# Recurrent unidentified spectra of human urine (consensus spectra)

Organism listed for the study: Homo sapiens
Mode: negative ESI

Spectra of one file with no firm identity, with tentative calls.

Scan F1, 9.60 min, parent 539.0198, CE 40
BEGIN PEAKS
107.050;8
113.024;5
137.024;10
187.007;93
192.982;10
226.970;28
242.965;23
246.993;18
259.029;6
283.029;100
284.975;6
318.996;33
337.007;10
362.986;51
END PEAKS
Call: Tentative formulas, best first: C14H21O18P2- (100% of fragment height). Neutral losses: C6H8O6 to 362.986.

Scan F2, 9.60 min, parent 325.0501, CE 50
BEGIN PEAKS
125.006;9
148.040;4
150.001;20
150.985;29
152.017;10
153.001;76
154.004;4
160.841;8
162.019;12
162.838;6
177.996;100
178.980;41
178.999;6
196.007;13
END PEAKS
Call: Tentative formulas, best first: C13H13N2O6S- (92% of fragment height). Neutral losses: C5H7NO3 to 196.007.

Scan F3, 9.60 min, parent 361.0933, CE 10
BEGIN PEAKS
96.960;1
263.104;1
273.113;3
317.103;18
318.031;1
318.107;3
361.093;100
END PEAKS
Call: Tentative composition C18H17O8-. Confidence 0.88.
Chance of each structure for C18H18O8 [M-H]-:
  2,3-bis[(3,4-dihydroxyphenyl)methyl]butanedioic acid, O=C(O)C(Cc1ccc(O)c(O)c1)C(Cc1ccc(O)c(O)c1)C(=O)O: 23%
  something else: 77%
Peak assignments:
  273.113 C16H17O4-
  317.103 C17H17O6-
  361.093 precursor

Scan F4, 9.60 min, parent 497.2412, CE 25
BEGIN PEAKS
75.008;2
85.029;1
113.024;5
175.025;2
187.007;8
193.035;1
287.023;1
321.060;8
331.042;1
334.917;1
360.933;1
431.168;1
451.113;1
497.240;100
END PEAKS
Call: By mass alone: 113.024 C5H5O3-, 85.029 C4H5O2-, 75.008 C2H3O3-.

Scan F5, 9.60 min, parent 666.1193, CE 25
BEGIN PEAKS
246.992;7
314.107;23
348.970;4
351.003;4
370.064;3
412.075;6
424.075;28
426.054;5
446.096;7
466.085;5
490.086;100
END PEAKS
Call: Tentative formulas, best first: C25H32NO16S2- (100% of fragment height). The first would be C25H33NO16S2 as [M-H]-. Neutral losses: C6H8O6 to 490.086.

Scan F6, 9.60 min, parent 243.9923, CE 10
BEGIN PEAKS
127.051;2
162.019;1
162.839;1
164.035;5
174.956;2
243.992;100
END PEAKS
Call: Likely formula C8H7NO6S ([M-H]-, ion C8H6NO6S-). Confidence 0.89.
Peak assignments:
  164.035 C8H6NO3-
  243.992 precursor

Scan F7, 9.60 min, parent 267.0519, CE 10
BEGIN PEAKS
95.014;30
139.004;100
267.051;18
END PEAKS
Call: Tentative composition C12H11O7-. Confidence 0.60.
Peak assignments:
  95.014 C5H3O2-
  267.051 precursor

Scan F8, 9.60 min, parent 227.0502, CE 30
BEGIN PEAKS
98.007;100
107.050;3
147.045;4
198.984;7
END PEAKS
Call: Tentative composition C9H11N2O3S-. Confidence 0.64.
Peak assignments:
  98.007 C4H4NS-

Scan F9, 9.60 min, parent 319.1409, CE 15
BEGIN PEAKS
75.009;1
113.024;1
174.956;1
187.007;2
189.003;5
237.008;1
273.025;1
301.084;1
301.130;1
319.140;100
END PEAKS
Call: Neutral losses: H2O to 301.130. By mass alone: 113.024 C5H5O3-, 75.009 C2H3O3-.

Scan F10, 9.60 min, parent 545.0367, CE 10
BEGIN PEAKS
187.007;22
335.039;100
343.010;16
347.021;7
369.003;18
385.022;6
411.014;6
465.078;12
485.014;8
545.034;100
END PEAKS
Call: Neutral losses: SO3 to 465.078, C6H8O6 to 369.003.

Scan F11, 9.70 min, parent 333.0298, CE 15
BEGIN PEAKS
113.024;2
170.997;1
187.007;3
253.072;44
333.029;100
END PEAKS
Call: Likely formula C12H14O9S ([M-H]-, ion C12H13O9S-). This scan alone may not settle the call. Confidence 0.92.
Chance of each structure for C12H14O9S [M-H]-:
  O=C(C=Cc1ccc(O)c(O)c1)OCC(CO)OS(=O)(=O)O (in silico): 7%
  O=C(C=Cc1ccc(O)c(O)c1)OCC(O)COS(=O)(=O)O (in silico): 4%
  something else: 89%
Peak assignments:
  187.007 C7H7O4S-
  253.072 C12H13O6-
  333.029 precursor

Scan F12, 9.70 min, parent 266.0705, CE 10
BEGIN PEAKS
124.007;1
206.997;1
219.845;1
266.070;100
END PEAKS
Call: Tentative composition C9H16NO6S-. This scan alone may not settle the call. Confidence 0.73.
Peak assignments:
  124.007 C2H6NO3S-
  206.997 C6H7O6S-
  266.070 precursor

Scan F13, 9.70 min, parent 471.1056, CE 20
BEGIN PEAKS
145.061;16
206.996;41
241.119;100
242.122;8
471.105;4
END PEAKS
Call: Tentative formulas, best first: C14H25N4O10P2- (94% of fragment height); C19H23N2O10S- (94% of fragment height). By mass alone: 145.061 C5H9N2O3-.

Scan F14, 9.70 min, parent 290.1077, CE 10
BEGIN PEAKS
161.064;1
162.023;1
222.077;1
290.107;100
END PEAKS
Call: Tentative composition C12H20NO5S-. Confidence 0.64.
Chance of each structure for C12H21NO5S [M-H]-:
  2-acetamido-3-(3-butoxy-3-oxopropyl)sulfanylpropanoic acid, CCCCOC(=O)CCSCC(NC(C)=O)C(=O)O: 13%
  something else: 87%
Peak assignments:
  161.064 C7H13O2S-
  162.023 C5H8NO3S-
  222.077 C11H12NO4-
  290.107 precursor

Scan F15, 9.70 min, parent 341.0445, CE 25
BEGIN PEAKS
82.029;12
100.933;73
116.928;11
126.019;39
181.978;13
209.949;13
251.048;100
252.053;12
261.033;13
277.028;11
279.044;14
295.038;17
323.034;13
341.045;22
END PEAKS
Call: Neutral losses: H2O to 323.034, CH2O2 to 295.038, CH2O2 + H2O to 277.028.

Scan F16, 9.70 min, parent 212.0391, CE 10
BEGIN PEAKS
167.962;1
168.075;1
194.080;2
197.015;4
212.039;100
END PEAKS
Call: Tentative composition C9H10NO3S-. Confidence 0.64.
Peak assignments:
  197.015 C8H7NO3S-•
  212.039 precursor

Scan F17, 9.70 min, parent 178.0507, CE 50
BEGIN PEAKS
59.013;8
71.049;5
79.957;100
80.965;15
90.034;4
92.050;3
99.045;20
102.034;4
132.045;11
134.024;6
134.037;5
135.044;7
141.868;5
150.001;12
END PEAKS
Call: Tentative composition C9H8NO3-. Some main peaks are unassigned, so the spectrum may be mixed.

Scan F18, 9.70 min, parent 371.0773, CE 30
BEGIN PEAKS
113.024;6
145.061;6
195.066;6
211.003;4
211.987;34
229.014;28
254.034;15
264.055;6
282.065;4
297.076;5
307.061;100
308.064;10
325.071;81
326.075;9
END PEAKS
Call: Tentative composition C19H15O8-. This scan alone may not settle the call. Confidence 0.73.
Peak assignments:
  113.024 C5H5O3-
  297.076 C17H13O5-
  307.061 C18H11O5-
  325.071 C18H13O6-

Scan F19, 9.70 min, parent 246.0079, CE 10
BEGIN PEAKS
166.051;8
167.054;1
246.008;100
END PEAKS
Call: Ion formula C8H8NO6S-; adduct and structure open. Confidence 1.00.
Peak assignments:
  166.051 C8H8NO3-
  246.008 precursor

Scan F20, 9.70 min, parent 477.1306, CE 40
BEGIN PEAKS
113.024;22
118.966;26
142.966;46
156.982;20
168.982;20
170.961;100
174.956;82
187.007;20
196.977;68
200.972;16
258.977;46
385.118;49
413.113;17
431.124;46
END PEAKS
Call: Neutral losses: CH2O2 to 431.124, CH2O2 + H2O to 413.113. By mass alone: 113.024 C5H5O3-.

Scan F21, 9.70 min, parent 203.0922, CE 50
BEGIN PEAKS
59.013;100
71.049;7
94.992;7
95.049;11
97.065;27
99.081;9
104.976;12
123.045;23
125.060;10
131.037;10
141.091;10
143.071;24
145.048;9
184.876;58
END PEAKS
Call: Tentative composition C9H15O5-. Confidence 0.83.
Peak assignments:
  59.013 C2H3O2-
  71.049 C4H7O-
  95.049 C6H7O-
  97.065 C6H9O-
  99.081 C6H11O-
  123.045 C7H7O2-
  125.060 C7H9O2-
  141.091 C8H13O2-
  143.071 C7H11O3-

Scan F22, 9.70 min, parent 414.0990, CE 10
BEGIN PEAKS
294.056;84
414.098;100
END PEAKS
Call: Tentatively Cc1cc(NS(=O)(=O)c2ccc(NC3OC(CO)C(O)C(O)C3O)cc2)no1 (C16H21N3O8S, [M-H]-). Class: Benzene and substituted derivatives. Confidence 0.55.
Chance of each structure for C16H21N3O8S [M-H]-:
  Cc1cc(NS(=O)(=O)c2ccc(NC3OC(CO)C(O)C(O)C3O)cc2)no1: 55%
  something else: 45%
Peak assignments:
  294.056 C12H12N3O4S-
  414.098 precursor

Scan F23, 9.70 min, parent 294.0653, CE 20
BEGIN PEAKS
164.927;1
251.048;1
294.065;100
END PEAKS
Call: Likely formula C10H17NO7S ([M-H]-, ion C10H16NO7S-). This scan alone may not settle the call. Confidence 0.73.

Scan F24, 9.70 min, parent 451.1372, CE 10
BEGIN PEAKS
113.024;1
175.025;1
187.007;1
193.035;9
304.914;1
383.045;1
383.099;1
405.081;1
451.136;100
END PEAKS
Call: Tentative formulas, best first: C21H27N2O5S2- (80% of fragment height).

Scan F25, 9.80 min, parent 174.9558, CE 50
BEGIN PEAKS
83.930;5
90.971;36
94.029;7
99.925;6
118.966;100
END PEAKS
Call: Likely inorganic or metal-containing ion. Confidence 0.80.

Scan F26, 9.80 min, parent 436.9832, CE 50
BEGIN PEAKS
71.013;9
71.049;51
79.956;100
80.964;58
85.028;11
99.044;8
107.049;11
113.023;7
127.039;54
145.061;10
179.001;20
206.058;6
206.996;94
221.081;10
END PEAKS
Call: By mass alone: 145.061 C5H9N2O3-, 71.013 C3H3O2-.

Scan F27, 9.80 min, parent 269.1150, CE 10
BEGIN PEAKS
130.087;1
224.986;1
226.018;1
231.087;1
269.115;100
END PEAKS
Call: Ion formula C12H17N2O5-; adduct and structure open. This scan alone may not settle the call.

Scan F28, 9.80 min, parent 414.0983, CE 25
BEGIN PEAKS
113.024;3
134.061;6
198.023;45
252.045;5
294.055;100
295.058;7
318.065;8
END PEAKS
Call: Tentatively Cc1cc(NS(=O)(=O)c2ccc(NC3OC(CO)C(O)C(O)C3O)cc2)no1 or a related isomer (C16H21N3O8S, [M-H]-). Confidence 0.51.
Chance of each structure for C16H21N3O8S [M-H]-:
  Cc1cc(NS(=O)(=O)c2ccc(NC3OC(CO)C(O)C(O)C3O)cc2)no1: 31%
  something else: 69%
Peak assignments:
  134.061 C8H8NO-
  198.023 C8H8NO3S-
  252.045 C10H10N3O3S-
  294.055 C12H12N3O4S-
  318.065 C12H16NO7S-

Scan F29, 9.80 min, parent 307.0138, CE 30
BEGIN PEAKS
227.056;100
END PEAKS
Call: Tentative formulas, best first: C10H11O9S- (68% of fragment height); C11H13ClO6P- (77% of fragment height). Neutral losses: SO3 to 227.056.
